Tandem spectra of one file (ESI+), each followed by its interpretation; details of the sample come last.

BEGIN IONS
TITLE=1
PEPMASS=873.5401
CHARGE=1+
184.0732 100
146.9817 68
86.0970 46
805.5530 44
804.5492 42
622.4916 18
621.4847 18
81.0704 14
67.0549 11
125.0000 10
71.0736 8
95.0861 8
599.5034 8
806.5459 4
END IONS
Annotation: Fragments with one fitting formula: 95.0861 C7H11+, 86.0970 C5H12N+, 81.0704 C6H9+, 67.0549 C5H7+. Formula: undetermined. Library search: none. Elutes at 12.4 min.

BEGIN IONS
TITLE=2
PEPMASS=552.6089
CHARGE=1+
552.6079 100 C37H78NO+ precursor
534.5993 9 C37H76N+ (loss of H2O)
92.0236 4
282.3160 3 C19H40N+
58.0658 3 C3H8N+
284.3312 2 C19H42N+
69.0707 1 C5H9+
57.0707 1 C4H9+
81.0705 1 C6H9+
83.0861 1 C6H11+
97.1013 1 C7H13+
296.3321 1 C20H42N+
85.1017 1 C6H13+
492.2766 1
END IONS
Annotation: C37H78NO+; most likely C37H77NO as [M+H]+. No structure assigned. Elutes at 12.6 min.
Ranked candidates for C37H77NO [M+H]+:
  CCCCCCCCCCCCCCCCCCN(C)CC(O)CCCCCCCCCCCCCCCC (in silico) 0.12
  other 0.88

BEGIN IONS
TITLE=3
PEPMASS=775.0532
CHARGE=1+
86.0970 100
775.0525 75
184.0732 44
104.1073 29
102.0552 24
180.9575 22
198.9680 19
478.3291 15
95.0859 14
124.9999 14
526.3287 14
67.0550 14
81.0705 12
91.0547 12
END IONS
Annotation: Fragments with one fitting formula: 104.1073 C5H14NO+, 102.0552 C4H8NO2+, 95.0859 C7H11+, 91.0547 C7H7+, 86.0970 C5H12N+, 81.0705 C6H9+, 67.0550 C5H7+. Formula: undetermined. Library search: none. Elutes at 13.8 min.

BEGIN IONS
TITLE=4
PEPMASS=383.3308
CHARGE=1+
383.3308 100 C27H43O+ precursor
81.0706 14 C6H9+
74.0606 10
282.3153 6
57.0706 5 C4H9+
95.0860 5 C7H11+
247.2421 4 C18H31+ (loss of C9H12O)
71.0863 4 C5H11+
135.1167 4 C10H15+
175.1117 4 C12H15O+
161.0954 4
163.1480 4 C12H19+
121.0643 3 C8H9O+
367.8830 3
END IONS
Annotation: Best ion formula, uncertain: C27H43O+. Elutes at 13.9 min.
Ranked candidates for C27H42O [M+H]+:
  3,5-cholestadien-7-one, CC(C)CCCC(C)C1CCC2C3C(=O)C=C4C=CCCC4(C)C3CCC12C 0.13
  Cholest-4,6-Dien-3-One, CC(C)CCCC(C)C1CCC2C3C=CC4=CC(=O)CCC4(C)C3CCC12C 0.08
  CC(C)CCCC(C)C1CCC2C3C(C=O)=C4C=CCCC4(C)C3CCC12C 0.05
  CC(C)CCCC(C)C1CCC2C3=CC=C4C=C(O)CCC4(C)C3CCC21C 0.05
  CC(C)CCCC(C)C1CCC2C3CC=C4C=C(O)C=CC4(C)C3CCC12C 0.04
  other 0.65

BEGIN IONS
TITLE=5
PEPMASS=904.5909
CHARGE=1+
627.5338 100
184.0733 95 C5H15NO4P+
341.3048 24
86.0970 20
628.5421 19
91.0547 18 C7H7+
71.0861 18 C5H11+
95.0861 18 C7H11+
67.0549 15 C5H7+
81.0705 14 C6H9+
79.0549 11 C6H7+
105.0702 11 C8H9+
85.1018 6 C6H13+
124.9999 5 C2H6O4P+
END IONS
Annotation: Best ion formula, uncertain: C47H87NO13P+. A better scan would help confirm this. Elutes at 13.9 min.

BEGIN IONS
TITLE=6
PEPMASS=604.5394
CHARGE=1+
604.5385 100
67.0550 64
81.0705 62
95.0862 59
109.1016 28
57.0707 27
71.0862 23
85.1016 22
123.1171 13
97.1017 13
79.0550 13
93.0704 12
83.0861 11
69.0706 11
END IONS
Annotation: Fragments with one fitting formula: 123.1171 C9H15+, 109.1016 C8H13+, 97.1017 C7H13+, 95.0862 C7H11+, 93.0704 C7H9+, 85.1016 C6H13+, 83.0861 C6H11+, 81.0705 C6H9+, 79.0550 C6H7+, 71.0862 C5H11+, 69.0706 C5H9+, 67.0550 C5H7+. Formula: undetermined. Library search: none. Elutes at 14.1 min.

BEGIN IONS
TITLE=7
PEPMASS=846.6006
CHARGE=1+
184.0733 100 C5H15NO4P+
86.0970 20 C5H12N+
124.9998 11 C2H6O4P+
846.6019 7 C49H85NO8P+ precursor
60.0815 5 C3H10N+
629.5408 4
185.0770 3
END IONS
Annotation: Best ion formula, uncertain: C49H85NO8P+. Class: Glycerophospholipids. Elutes at 14.2 min.

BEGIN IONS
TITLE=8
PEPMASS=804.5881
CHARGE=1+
184.0733 100 C5H15NO4P+
86.0970 17 C5H12N+
124.9998 11 C2H6O4P+
804.5927 8 C47H83NO7P+ precursor
185.0770 4
60.0814 3
92.0198 2
102.0556 1
104.1074 1
END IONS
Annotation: Best ion formula, uncertain: C47H83NO7P+. Elutes at 14.5 min.

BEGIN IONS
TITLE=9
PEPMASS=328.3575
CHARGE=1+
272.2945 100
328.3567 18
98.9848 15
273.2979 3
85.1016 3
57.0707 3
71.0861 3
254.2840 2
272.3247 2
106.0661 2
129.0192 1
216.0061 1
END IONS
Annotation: The ion is C21H46NO+. Elutes at 15.5 min.

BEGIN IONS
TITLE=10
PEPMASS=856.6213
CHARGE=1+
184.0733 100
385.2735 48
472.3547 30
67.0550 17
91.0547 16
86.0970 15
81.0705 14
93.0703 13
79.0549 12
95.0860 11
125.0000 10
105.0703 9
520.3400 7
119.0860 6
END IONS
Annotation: Fragments with one fitting formula: 119.0860 C9H11+, 105.0703 C8H9+, 95.0860 C7H11+, 93.0703 C7H9+, 91.0547 C7H7+, 86.0970 C5H12N+, 81.0705 C6H9+, 79.0549 C6H7+, 67.0550 C5H7+. Formula: undetermined. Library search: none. Elutes at 15.7 min.

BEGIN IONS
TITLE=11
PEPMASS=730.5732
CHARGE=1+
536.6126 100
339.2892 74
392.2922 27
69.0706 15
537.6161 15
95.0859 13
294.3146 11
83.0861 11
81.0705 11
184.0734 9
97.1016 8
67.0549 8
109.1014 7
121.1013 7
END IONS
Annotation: The ion is C41H81NO7P+. Elutes at 15.9 min.

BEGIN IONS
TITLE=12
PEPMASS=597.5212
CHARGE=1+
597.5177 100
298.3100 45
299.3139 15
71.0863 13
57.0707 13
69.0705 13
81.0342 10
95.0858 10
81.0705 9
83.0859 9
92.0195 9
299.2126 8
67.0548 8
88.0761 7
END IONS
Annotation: Fragments with one fitting formula: 95.0858 C7H11+, 88.0761 C4H10NO+, 83.0859 C6H11+, 81.0705 C6H9+, 81.0342 C5H5O+, 71.0863 C5H11+, 69.0705 C5H9+, 67.0548 C5H7+. Formula: undetermined. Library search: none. Elutes at 17.0 min.

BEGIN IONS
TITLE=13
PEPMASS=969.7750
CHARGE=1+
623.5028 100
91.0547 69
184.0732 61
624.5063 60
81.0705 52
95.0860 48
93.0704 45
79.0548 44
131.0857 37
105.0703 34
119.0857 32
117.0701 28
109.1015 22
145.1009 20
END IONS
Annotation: Fragments with one fitting formula: 131.0857 C10H11+, 119.0857 C9H11+, 117.0701 C9H9+, 109.1015 C8H13+, 105.0703 C8H9+, 95.0860 C7H11+, 93.0704 C7H9+, 91.0547 C7H7+, 81.0705 C6H9+, 79.0548 C6H7+. Formula: undetermined. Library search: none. Elutes at 17.7 min.

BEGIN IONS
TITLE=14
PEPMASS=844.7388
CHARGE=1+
81.0705 100 C6H9+
95.0860 100 C7H11+
67.0550 84 C5H7+
549.4884 58
69.0706 57 C5H9+
93.0704 52 C7H9+
121.1014 47 C9H13+
547.4722 46
109.1016 44 C8H13+
83.0862 43 C6H11+
571.4742 38
573.4862 37 C35H66NaO4+
79.0549 36 C6H7+
575.5027 32 C35H68NaO4+
END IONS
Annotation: Best ion formula, uncertain: C51H99NNaO6+. This ion alone may not settle the call. Elutes at 18.1 min.

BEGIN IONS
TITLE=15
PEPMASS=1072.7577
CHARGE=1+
878.7279 100 C56H96NO6+ (loss of C6H11O5P)
877.7247 97 C57H98O4P+ (loss of C5H9NO7)
217.0179 42
879.7332 8
81.0705 7 C6H9+
195.0364 6
95.0861 6 C7H11+
80.9484 5
621.4814 4
575.4987 4
116.9681 4
598.4831 4
597.4799 4
216.9226 2
END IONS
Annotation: Best ion formula, uncertain: C62H107NO11P+. Elutes at 18.3 min.

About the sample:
Sample origin: Homo sapiens
MS platform: Q-Exactive MS
Study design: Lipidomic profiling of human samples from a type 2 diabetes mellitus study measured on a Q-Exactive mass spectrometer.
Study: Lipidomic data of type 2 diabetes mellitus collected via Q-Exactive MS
